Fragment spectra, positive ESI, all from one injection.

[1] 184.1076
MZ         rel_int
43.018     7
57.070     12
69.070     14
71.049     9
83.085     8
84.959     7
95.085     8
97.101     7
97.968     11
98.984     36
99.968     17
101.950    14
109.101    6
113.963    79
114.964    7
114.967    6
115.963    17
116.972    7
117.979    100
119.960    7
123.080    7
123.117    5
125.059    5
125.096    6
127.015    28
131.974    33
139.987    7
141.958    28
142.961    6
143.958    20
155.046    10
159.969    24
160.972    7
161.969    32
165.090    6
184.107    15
The ion is C8H14N3O2+. This scan alone may not settle the call. Much of the strong signal is not assigned to this ion. Retention time: 4.1 min.

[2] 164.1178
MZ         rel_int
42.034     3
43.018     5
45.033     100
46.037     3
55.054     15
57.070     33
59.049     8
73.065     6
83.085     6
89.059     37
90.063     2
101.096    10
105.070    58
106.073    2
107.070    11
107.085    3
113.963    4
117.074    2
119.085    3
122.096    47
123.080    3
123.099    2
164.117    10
Tentative composition C9H14N3+. This scan alone may not settle the call. Retention time: 4.1 min.

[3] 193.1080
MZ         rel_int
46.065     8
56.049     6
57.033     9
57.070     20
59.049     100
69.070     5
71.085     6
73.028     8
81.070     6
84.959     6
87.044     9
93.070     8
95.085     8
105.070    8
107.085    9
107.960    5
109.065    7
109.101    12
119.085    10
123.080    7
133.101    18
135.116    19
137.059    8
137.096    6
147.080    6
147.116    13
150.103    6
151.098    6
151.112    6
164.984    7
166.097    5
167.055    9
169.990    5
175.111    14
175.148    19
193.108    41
By mass alone: 166.097 C8H12N3O+, 147.116 C11H15+, 137.096 C9H13O+, 137.059 C8H9O2+, 135.116 C10H15+, 133.101 C10H13+, 123.080 C8H11O+, 119.085 C9H11+, 87.044 C4H7O2+, 73.028 C3H5O2+, 71.085 C5H11+, 69.070 C5H9+, 59.049 C3H7O+, 57.070 C4H9+, 57.033 C3H5O+, 56.049 C3H6N+, 46.065 C2H8N+. Formula: undetermined. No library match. Retention time: 4.1 min.

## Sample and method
Organism or sample type: Archangium primigenium
Acquired on: Orbitrap Fusion
Method: Orbitrap Fusion
Title: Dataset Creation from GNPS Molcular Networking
